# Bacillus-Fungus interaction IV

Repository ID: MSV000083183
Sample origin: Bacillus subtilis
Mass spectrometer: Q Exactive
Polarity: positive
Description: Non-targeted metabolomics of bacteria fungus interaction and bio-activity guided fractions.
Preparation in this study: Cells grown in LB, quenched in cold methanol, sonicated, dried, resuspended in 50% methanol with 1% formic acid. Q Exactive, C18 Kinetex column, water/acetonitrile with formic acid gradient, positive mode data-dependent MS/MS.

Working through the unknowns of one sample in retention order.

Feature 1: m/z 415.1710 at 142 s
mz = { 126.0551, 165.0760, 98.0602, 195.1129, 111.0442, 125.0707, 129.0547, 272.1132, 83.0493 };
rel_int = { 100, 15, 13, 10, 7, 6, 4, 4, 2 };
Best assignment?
Formula candidates: C18H27N2O9+ 0.64. Assuming C18H27N2O9+: fragment formulas: 272.1132 C12H18NO6+, 195.1129 C10H15N2O2+, 165.0760 C6H13O5+, 129.0547 C6H9O3+, 126.0551 C6H8NO2+, 125.0707 C6H9N2O+, 111.0442 C6H7O2+, 98.0602 C5H8NO+.

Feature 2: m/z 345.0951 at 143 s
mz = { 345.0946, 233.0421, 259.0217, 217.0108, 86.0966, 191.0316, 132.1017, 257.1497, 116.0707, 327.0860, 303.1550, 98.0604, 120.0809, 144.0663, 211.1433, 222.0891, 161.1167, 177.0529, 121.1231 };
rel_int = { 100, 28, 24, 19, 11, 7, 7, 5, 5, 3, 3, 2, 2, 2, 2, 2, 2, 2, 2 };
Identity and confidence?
Precursor loses H2O to 327.0860. Fragments with one fitting formula: 144.0663 C6H10NO3+, 120.0809 C8H10N+, 116.0707 C5H10NO2+, 98.0604 C5H8NO+, 86.0966 C5H12N+. Commonly read as 86.0966 (leucine or isoleucine immonium), though other structures fit.

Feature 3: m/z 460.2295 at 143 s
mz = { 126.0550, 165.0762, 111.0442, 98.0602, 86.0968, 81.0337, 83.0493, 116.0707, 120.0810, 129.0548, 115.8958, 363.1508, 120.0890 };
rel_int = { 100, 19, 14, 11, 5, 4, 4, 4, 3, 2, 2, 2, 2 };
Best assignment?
Fragments with one fitting formula: 111.0442 C6H7O2+, 98.0602 C5H8NO+, 86.0968 C5H12N+. Formula candidates: C20H34N3O9+ 0.34; C18H39NO10P+ 0.18.

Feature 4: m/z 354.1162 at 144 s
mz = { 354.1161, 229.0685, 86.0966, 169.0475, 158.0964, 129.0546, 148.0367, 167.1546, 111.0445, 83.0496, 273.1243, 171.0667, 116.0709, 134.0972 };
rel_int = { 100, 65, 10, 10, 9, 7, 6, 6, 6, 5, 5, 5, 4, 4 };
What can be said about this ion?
Tentative composition C14H21NNaO8+.
Annotated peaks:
  m/z 354.1161 C14H21NNaO8+ precursor
  m/z 229.0685 C8H14NaO6+
  m/z 169.0475 C6H10NaO4+
  m/z 158.0964 C11H12N+
  m/z 148.0367 C6H7NNaO2+
  m/z 134.0972 C9H12N+
  m/z 129.0546 C6H9O3+
  m/z 116.0709 C5H10NO2+
  m/z 111.0445 C6H7O2+
  m/z 86.0966 C5H12N+
  m/z 83.0496 C5H7O+

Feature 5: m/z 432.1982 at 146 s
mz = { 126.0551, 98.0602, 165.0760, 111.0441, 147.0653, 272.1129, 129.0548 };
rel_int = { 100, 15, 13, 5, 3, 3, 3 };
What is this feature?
Fragments with one fitting formula: 98.0602 C5H8NO+. Formula candidates: C18H30N3O9+ 0.50.

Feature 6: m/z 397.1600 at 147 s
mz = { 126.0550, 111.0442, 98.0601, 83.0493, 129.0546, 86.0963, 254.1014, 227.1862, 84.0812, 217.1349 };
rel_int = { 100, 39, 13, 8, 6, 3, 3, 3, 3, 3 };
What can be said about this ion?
Formula candidates: C18H25N2O8+ 0.54. The first would be C18H24N2O8 as [M+H]+. Assuming C18H25N2O8+: main product ions: 129.0546 C6H9O3+, 126.0550 C6H8NO2+, 111.0442 C6H7O2+, 98.0601 C5H8NO+, 83.0493 C5H7O+.

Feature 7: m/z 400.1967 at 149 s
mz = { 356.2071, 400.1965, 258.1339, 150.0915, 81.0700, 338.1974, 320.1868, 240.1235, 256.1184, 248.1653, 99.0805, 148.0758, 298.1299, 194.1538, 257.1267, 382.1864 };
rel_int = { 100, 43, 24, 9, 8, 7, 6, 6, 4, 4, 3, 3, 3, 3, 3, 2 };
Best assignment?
Tentative composition C19H30NO8+. A better scan would help confirm this.
Annotated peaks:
  m/z 400.1965 C19H30NO8+ precursor
  m/z 356.2071 C18H30NO6+ (loss of CO2)
  m/z 338.1974 C18H28NO5+ (loss of CH2O3)
  m/z 320.1868 C18H26NO4+ (loss of CH4O4)
  m/z 258.1339 C12H20NO5+
  m/z 240.1235 C12H18NO4+
  m/z 150.0915 C9H12NO+
  m/z 81.0700 C6H9+

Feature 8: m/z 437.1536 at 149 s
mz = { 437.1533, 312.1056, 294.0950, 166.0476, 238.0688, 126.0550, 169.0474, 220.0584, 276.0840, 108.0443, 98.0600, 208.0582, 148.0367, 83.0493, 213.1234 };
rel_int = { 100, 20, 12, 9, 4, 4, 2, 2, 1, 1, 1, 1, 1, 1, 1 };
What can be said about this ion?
Formula candidates: C18H26N2NaO9+ 0.32.

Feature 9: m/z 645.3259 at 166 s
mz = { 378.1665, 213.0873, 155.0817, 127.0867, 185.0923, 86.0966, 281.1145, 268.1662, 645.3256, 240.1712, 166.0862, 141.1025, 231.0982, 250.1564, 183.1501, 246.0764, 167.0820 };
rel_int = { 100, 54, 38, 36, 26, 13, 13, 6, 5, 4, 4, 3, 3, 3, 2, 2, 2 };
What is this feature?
Fragments with one fitting formula: 155.0817 C7H11N2O2+, 127.0867 C6H11N2O+, 86.0966 C5H12N+.

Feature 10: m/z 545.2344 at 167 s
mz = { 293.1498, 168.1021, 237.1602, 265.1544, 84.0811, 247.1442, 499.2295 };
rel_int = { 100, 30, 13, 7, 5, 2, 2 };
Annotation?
Formula candidates: C24H37N2O12+ 0.78; C25H41N2O7S2+ 0.16. Assuming C24H37N2O12+: fragments: 293.1498 C15H21N2O4+, 265.1544 C14H21N2O3+, 237.1602 C13H21N2O2+, 168.1021 C9H14NO2+, 84.0811 C5H10N+.

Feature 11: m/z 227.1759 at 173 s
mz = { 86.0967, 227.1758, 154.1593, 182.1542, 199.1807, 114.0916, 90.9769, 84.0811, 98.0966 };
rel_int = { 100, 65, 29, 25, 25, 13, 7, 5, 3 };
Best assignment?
[M+H]+ of C12H22N2O2; a weak lead is Cyclo(L-leucyl-leucyl), CC(C)CC1NC(=O)C(CC(C)C)NC1=O or something close to it. Class: Carboxylic acids and derivatives.
Annotated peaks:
  m/z 227.1758 C12H23N2O2+ precursor
  m/z 199.1807 C11H23N2O+ (loss of CO)
  m/z 182.1542 C11H20NO+ (loss of CH3NO)
  m/z 154.1593 C10H20N+ (loss of C2H3NO2)
  m/z 114.0916 C6H12NO+
  m/z 86.0967 C5H12N+
  m/z 84.0811 C5H10N+
Structure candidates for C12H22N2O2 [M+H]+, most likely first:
  0.50 Cyclo(L-leucyl-leucyl), CC(C)CC1NC(=O)C(CC(C)C)NC1=O
  0.04 Cyclo-(Leu-Ile), CCC(C)C1N=C(O)C(CC(C)C)N=C1O
  0.46 not listed

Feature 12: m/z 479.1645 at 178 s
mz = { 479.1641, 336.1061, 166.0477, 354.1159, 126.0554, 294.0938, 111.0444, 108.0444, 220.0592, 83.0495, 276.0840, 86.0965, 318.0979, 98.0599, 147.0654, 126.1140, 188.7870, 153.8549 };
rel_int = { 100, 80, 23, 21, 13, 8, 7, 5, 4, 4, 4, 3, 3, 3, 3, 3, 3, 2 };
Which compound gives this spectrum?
Fragments with one fitting formula: 126.0554 C6H8NO2+, 111.0444 C6H7O2+. Formula candidates: C20H28N2NaO10+ 0.22.

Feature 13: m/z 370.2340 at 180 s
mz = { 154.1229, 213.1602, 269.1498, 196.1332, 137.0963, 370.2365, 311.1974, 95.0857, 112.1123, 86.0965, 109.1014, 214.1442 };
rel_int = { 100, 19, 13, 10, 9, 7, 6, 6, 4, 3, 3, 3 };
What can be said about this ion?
Tentative composition C18H32N3O5+.
Annotated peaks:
  m/z 370.2365 C18H32N3O5+ precursor
  m/z 311.1974 C16H27N2O4+ (loss of C2H5NO)
  m/z 269.1498 C13H21N2O4+
  m/z 213.1602 C11H21N2O2+
  m/z 196.1332 C11H18NO2+
  m/z 154.1229 C9H16NO+
  m/z 137.0963 C9H13O+
  m/z 95.0857 C7H11+

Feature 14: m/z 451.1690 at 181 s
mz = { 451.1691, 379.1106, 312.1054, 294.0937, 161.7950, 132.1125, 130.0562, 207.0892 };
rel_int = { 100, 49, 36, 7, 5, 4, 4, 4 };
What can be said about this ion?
Tentative composition C25H27N2O4S+.
Annotated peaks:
  m/z 451.1691 C25H27N2O4S+ precursor
  m/z 379.1106 C21H19N2O3S+ (loss of C4H8O)
  m/z 312.1054 C18H18NO2S+
  m/z 294.0937 C18H16NOS+

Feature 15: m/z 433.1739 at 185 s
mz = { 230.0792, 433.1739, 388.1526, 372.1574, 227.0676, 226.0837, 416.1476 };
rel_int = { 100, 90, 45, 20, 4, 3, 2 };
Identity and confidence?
Likely formula C23H26N2O5 ([M+Na]+, ion C23H26N2NaO5+). Class: Carboxylic acids and derivatives.
Annotated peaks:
  m/z 433.1739 C23H26N2NaO5+ precursor
  m/z 388.1526 C22H23NNaO4+ (loss of CH3NO)
  m/z 372.1574 C22H23NNaO3+ (loss of CH3NO2)
  m/z 230.0792 C11H13NNaO3+
Structure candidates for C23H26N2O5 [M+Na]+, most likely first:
  0.14 Quinaprilat, CC(NC(CCc1ccccc1)C(=O)O)C(=O)N1Cc2ccccc2CC1C(=O)O
  0.86 not listed

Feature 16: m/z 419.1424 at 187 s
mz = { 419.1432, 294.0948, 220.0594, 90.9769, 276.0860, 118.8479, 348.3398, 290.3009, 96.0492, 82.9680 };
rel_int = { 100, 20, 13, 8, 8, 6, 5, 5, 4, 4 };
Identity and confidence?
[M+Na]+ of C18H24N2O8; best candidate, uncertain: [C-]#[N+]C(C(=O)OCC(O)C(O)C(O)C(O)COC(=O)C([N+]#[C-])=C(C)C)=C(C)C.
Annotated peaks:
  m/z 419.1432 C18H24N2NaO8+ precursor
  m/z 294.0948 C12H17NNaO6+
  m/z 220.0594 C9H11NNaO4+
Structure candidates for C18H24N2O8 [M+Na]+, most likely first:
  0.64 [C-]#[N+]C(C(=O)OCC(O)C(O)C(O)C(O)COC(=O)C([N+]#[C-])=C(C)C)=C(C)C
  0.36 not listed

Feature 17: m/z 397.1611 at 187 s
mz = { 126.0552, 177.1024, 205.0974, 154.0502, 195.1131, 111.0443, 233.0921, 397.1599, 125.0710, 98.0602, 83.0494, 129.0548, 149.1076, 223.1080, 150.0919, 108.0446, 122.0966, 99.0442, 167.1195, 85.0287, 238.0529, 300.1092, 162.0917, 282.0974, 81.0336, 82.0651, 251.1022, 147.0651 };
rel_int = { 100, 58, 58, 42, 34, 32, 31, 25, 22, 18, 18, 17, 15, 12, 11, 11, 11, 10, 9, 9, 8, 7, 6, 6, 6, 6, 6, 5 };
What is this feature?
[M+H]+ of C18H24N2O8; best candidate, uncertain: [C-]#[N+]C(C(=O)OCC(O)C(O)C(O)C(O)COC(=O)C([N+]#[C-])=C(C)C)=C(C)C. Another ion of the same compound would help confirm this.
Annotated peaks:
  m/z 397.1599 C18H25N2O8+ precursor
  m/z 300.1092 C13H18NO7+ (loss of C5H7NO)
  m/z 282.0974 C13H16NO6+
  m/z 251.1022 C12H15N2O4+
  m/z 233.0921 C12H13N2O3+
  m/z 223.1080 C11H15N2O3+
  m/z 205.0974 C11H13N2O2+
  m/z 195.1131 C10H15N2O2+
  m/z 177.1024 C10H13N2O+
  m/z 162.0917 C10H12NO+
  m/z 154.0502 C7H8NO3+
  m/z 150.0919 C9H12NO+
  m/z 149.1076 C9H13N2+
  m/z 147.0651 C6H11O4+
  m/z 129.0548 C6H9O3+
  m/z 126.0552 C6H8NO2+
  m/z 125.0710 C6H9N2O+
  m/z 122.0966 C8H12N+
  m/z 111.0443 C6H7O2+
  m/z 108.0446 C6H6NO+
  m/z 99.0442 C5H7O2+
  m/z 98.0602 C5H8NO+
  m/z 85.0287 C4H5O2+
  m/z 83.0494 C5H7O+
  m/z 82.0651 C5H8N+
  m/z 81.0336 C5H5O+

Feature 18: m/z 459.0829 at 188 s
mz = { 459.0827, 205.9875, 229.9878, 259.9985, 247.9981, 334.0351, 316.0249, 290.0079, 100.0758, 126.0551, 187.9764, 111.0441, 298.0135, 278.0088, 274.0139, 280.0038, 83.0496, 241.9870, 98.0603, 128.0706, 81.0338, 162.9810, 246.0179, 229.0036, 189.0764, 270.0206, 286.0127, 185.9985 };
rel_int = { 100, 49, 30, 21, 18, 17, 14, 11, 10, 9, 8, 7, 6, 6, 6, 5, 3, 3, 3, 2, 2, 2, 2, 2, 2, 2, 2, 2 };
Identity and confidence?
Fragments with one fitting formula: 98.0603 C5H8NO+, 83.0496 C5H7O+.

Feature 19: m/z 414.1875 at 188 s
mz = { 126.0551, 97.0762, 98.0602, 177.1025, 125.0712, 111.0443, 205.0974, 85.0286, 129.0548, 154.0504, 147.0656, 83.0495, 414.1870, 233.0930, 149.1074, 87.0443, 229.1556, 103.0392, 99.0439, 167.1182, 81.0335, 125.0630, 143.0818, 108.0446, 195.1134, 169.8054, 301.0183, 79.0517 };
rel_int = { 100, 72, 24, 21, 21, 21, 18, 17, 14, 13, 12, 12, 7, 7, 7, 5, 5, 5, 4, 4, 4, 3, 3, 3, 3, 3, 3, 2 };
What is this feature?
[M+NH4]+ of C18H24N2O8; best candidate, uncertain: [C-]#[N+]C(C(=O)OCC(O)C(O)C(O)C(O)COC(=O)C([N+]#[C-])=C(C)C)=C(C)C. Another ion of the same compound would help confirm this.
Annotated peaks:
  m/z 414.1870 C18H28N3O8+ precursor
  m/z 233.0930 C12H13N2O3+
  m/z 229.1556 C11H21N2O3+
  m/z 205.0974 C11H13N2O2+
  m/z 177.1025 C10H13N2O+
  m/z 167.1182 C9H15N2O+
  m/z 154.0504 C7H8NO3+
  m/z 149.1074 C9H13N2+
  m/z 147.0656 C6H11O4+
  m/z 129.0548 C6H9O3+
  m/z 126.0551 C6H8NO2+
  m/z 125.0712 C6H9N2O+
  m/z 111.0443 C6H7O2+
  m/z 103.0392 C4H7O3+
  m/z 99.0439 C5H7O2+
  m/z 98.0602 C5H8NO+
  m/z 97.0762 C5H9N2+
  m/z 87.0443 C4H7O2+
  m/z 85.0286 C4H5O2+
  m/z 83.0495 C5H7O+
  m/z 81.0335 C5H5O+
